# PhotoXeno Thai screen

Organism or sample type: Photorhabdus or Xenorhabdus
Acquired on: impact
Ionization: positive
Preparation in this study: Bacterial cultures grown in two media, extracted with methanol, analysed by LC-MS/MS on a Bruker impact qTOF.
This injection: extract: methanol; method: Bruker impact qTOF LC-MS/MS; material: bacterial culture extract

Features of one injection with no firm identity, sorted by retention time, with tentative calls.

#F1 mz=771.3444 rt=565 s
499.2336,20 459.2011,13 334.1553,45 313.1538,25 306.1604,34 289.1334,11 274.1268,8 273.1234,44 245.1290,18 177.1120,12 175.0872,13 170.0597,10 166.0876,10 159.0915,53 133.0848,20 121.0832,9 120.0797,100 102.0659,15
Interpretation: Ion C44H47N6O7+, likely [M+H]+ of C44H46N6O7; structure open.
Chance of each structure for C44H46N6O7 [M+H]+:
  CC(=O)NC1C(=O)NC(Cc2ccccc2)C(=O)NC(Cc2c[nH]c3ccccc23)C(=O)NC(Cc2ccccc2)C(=O)NC(Cc2ccccc2)C(=O)OC1C (in silico): 13%
  other: 87%
Annotated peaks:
  306.1604: C19H20N3O+
  289.1334: C19H17N2O+
  175.0872: C10H11N2O+
  170.0597: C11H8NO+
  159.0915: C10H11N2+
  120.0797: C8H10N+
  102.0659: C3H8N3O+

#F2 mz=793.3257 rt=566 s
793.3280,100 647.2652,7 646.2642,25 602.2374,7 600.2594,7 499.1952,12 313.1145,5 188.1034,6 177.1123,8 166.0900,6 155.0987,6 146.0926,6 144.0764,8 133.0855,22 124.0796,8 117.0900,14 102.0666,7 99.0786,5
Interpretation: Ion C44H46N6NaO7+, likely [M+Na]+ of C44H46N6O7; structure open. Another ion of the same compound would help confirm this.
Annotated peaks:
  793.3280: C44H46N6NaO7+ (precursor)
  117.0900: C6H13O2+
  102.0666: C3H8N3O+

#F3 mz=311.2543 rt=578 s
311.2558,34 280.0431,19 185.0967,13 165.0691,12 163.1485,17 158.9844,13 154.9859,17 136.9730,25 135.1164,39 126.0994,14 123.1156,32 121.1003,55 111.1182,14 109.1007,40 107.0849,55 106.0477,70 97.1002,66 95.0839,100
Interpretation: Best ion formula, uncertain: C19H35O3+. A better scan would help confirm this.
Annotated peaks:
  311.2558: C19H35O3+ (precursor)
  163.1485: C12H19+
  135.1164: C10H15+
  123.1156: C9H15+
  121.1003: C9H13+
  109.1007: C8H13+
  107.0849: C8H11+
  97.1002: C7H13+
  95.0839: C7H11+

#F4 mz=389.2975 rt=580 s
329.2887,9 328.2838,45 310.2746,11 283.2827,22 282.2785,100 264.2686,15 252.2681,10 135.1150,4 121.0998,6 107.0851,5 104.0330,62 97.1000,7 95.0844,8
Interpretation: Small ions: 104.0330 C3H6NO3+, 97.1000 C7H13+. Tentative formulas, best first: C20H41N2O5+ (97% of fragment height).

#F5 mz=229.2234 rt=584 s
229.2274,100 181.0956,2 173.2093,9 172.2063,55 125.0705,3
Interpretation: Ion C13H29N2O+, likely [M+H]+ of C13H28N2O; structure open. A better scan would help confirm this.
Chance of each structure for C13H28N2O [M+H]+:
  2-amino-N-undecylacetamide, CCCCCCCCCCCNC(=O)CN: 39%
  other: 61%
Annotated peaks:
  229.2274: C13H29N2O+ (precursor)
  172.2063: C11H26N+ (C2H3NO lost)

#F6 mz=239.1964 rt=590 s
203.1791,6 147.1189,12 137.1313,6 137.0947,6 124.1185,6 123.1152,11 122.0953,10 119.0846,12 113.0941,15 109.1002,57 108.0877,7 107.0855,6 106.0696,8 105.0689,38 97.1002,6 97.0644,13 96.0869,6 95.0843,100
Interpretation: Best ion formula, uncertain: C15H27O2+. A better scan would help confirm this.
Annotated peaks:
  203.1791: C15H23+ (2 H2O lost)
  137.1313: C10H17+
  137.0947: C9H13O+
  123.1152: C9H15+
  119.0846: C9H11+
  113.0941: C7H13O+
  109.1002: C8H13+
  107.0855: C8H11+
  105.0689: C8H9+
  97.1002: C7H13+
  97.0644: C6H9O+
  95.0843: C7H11+

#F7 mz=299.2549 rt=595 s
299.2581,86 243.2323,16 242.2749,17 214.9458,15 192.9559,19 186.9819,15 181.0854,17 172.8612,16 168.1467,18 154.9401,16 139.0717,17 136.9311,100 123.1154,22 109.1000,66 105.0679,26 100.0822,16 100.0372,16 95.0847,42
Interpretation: Best ion formula, uncertain: C18H35O3+. A better scan would help confirm this. Much of the strong signal is not assigned to this ion.

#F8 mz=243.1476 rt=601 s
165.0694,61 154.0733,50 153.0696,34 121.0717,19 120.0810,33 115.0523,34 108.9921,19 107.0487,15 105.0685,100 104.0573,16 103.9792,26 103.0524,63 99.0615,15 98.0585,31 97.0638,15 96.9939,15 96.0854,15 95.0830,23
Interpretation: Best ion formula, uncertain: C15H19N2O+.
Annotated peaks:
  165.0694: C13H9+ (C2H10N2O lost)
  153.0696: C12H9+ (C3H10N2O lost)
  120.0810: C8H10N+
  115.0523: C9H7+
  107.0487: C7H7O+
  105.0685: C8H9+
  103.0524: C8H7+
  98.0585: C5H8NO+
  97.0638: C6H9O+

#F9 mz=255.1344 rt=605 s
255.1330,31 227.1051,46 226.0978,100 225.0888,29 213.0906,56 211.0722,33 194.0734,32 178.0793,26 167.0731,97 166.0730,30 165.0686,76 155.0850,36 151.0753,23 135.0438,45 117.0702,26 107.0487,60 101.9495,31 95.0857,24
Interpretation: Precursor loses C2H4 to 227.1051. Small ions: 95.0857 C7H11+.

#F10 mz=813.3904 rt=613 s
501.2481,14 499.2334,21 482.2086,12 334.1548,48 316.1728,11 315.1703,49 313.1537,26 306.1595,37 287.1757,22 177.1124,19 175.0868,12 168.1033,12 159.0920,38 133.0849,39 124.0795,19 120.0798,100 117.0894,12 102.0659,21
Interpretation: Best ion formula, uncertain: C47H53N6O7+.
Annotated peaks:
  306.1595: C19H20N3O+
  175.0868: C10H11N2O+
  159.0920: C10H11N2+
  120.0798: C8H10N+
  102.0659: C3H8N3O+

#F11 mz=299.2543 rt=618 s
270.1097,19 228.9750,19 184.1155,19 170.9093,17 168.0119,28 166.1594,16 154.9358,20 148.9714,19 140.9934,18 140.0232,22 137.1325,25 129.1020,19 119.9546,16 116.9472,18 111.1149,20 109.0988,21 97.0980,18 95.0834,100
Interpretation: Small ions: 166.1594 C11H20N+, 137.1325 C10H17+, 111.1149 C8H15+. Tentative formulas, best first: C18H35O3+ (31% of fragment height).

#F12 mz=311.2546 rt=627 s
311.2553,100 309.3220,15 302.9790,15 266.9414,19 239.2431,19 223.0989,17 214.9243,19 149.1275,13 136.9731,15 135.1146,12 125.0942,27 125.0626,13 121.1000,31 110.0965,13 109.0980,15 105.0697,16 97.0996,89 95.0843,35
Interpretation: Best ion formula, uncertain: C19H35O3+.

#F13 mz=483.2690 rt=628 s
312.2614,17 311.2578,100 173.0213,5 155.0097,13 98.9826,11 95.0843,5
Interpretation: A weak lead: LPG 16:1, C22H43O9P, [M+H]+.
Annotated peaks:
  311.2578: C19H35O3+
  155.0097: C3H8O5P+
  98.9826: H4O4P+
  95.0843: C7H11+

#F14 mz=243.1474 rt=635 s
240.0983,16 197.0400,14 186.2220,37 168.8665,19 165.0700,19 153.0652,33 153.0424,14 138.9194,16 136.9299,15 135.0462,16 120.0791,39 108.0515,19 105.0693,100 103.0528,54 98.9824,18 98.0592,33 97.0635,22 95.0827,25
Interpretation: Tentative formulas, best first: C15H19N2O+ (39% of fragment height).

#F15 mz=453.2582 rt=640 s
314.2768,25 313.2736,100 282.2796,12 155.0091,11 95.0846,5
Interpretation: Ion C21H42O8P+, likely [M+H]+ of C21H41O8P; structure open. Class: Glycerophospholipids.
Annotated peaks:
  313.2736: C19H37O3+
  155.0091: C3H8O5P+
  95.0846: C7H11+

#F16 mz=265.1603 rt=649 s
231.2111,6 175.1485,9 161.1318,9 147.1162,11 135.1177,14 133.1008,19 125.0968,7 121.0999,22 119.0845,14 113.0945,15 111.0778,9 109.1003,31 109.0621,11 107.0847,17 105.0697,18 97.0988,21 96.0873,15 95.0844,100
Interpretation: Small ions: 135.1177 C10H15+, 97.0988 C7H13+. Tentative formulas, best first: C16H25OS+ (78% of fragment height); C12H25O6+ (70% of fragment height).

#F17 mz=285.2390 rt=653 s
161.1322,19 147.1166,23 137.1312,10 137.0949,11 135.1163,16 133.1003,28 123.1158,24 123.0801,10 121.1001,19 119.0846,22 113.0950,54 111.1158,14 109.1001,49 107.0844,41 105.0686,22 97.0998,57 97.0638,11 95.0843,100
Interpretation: Tentative formulas, best first: C17H33O3+ (92% of fragment height). Assuming C17H33O3+: main product ions: 147.1166 C11H15+, 137.1312 C10H17+, 137.0949 C9H13O+, 135.1163 C10H15+, 133.1003 C10H13+, 123.1158 C9H15+, 123.0801 C8H11O+, 121.1001 C9H13+, 119.0846 C9H11+, 113.0950 C7H13O+, 111.1158 C8H15+, 109.1001 C8H13+, 107.0844 C8H11+, 105.0686 C8H9+, 97.0998 C7H13+, 97.0638 C6H9O+, 95.0843 C7H11+.

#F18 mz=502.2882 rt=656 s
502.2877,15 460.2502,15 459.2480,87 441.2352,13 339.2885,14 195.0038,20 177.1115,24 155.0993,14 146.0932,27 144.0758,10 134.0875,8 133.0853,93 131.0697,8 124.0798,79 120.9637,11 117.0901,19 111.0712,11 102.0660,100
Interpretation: Likely the lipid LPE 18:1 (C23H46NO7P, [M+Na]+).
Annotated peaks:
  502.2877: C23H46NNaO7P+ (precursor)
  459.2480: C21H41NaO7P+ (C2H5N lost)
  441.2352: C21H39NaO6P+ (C2H7NO lost)
  177.1115: C8H17O4+
  146.0932: C8H13NNa+
  133.0853: C6H13O3+
  131.0697: C6H11O3+
  117.0901: C6H13O2+

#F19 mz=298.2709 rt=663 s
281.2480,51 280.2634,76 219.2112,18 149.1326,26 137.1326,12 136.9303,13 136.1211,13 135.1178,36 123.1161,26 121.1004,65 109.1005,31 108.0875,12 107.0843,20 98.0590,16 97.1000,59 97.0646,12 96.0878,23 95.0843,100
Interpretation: Ion C18H36NO2+, likely [M+H]+ of C18H35NO2; structure open.
Annotated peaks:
  281.2480: C18H33O2+ (NH3 lost)
  280.2634: C18H34NO+ (H2O lost)
  219.2112: C16H27+ (C2H9NO2 lost)
  149.1326: C11H17+
  137.1326: C10H17+
  135.1178: C10H15+
  123.1161: C9H15+
  121.1004: C9H13+
  109.1005: C8H13+
  107.0843: C8H11+
  98.0590: C5H8NO+
  97.1000: C7H13+
  97.0646: C6H9O+
  95.0843: C7H11+

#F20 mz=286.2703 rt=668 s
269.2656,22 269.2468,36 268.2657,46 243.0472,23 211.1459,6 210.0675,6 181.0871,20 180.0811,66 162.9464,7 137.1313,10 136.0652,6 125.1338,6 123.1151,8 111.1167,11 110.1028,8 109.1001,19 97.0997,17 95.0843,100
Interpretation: Best ion formula, uncertain: C17H36NO2+.
Annotated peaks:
  269.2468: C17H33O2+ (NH3 lost)
  137.1313: C10H17+
  123.1151: C9H15+
  111.1167: C8H15+
  109.1001: C8H13+
  97.0997: C7H13+
  95.0843: C7H11+

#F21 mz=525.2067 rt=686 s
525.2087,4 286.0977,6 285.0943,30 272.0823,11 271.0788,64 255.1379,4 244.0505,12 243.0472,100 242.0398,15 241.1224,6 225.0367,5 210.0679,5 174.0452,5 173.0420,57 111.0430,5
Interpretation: Tentative formulas, best first: C29H33O9+ (97% of fragment height).

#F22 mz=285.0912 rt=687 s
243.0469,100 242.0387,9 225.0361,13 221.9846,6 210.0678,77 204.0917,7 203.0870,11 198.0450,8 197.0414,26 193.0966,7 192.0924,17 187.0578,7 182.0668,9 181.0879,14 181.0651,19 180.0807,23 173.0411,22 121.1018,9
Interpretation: Precursor loses C3H6 to 243.0469. Small ions: 121.1018 C9H13+.

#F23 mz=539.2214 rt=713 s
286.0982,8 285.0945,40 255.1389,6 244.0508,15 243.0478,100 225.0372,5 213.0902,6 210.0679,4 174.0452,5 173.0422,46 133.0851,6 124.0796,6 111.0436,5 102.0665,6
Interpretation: Best ion formula, uncertain: C34H35O4S+.
Annotated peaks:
  285.0945: C17H17O2S+
  243.0478: C14H11O2S+
  225.0372: C14H9OS+
  213.0902: C14H13O2+
  173.0422: C11H9S+
  111.0436: C6H7O2+

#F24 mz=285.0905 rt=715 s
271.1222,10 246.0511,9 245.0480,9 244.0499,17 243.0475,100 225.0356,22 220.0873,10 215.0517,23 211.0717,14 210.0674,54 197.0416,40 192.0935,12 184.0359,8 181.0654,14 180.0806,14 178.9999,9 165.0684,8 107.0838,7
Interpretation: Tentative formulas, best first: C17H17O2S+ (69% of fragment height).

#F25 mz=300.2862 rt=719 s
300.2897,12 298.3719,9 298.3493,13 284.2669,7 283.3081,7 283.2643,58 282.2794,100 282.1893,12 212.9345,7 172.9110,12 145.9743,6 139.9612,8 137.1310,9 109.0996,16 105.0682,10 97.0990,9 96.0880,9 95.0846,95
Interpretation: Likely Palmitoylethanolamide, CCCCCCCCCCCCCCCC(=O)NCCO or a close isomer (C18H37NO2, [M+H]+).
Chance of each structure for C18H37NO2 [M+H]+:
  Palmitoylethanolamide, CCCCCCCCCCCCCCCC(=O)NCCO: 35%
  other: 65%
Annotated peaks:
  300.2897: C18H38NO2+ (precursor)
  283.2643: C18H35O2+ (NH3 lost)
  282.2794: C18H36NO+ (H2O lost)
  137.1310: C10H17+
  109.0996: C8H13+
  105.0682: C8H9+
  97.0990: C7H13+
  95.0846: C7H11+
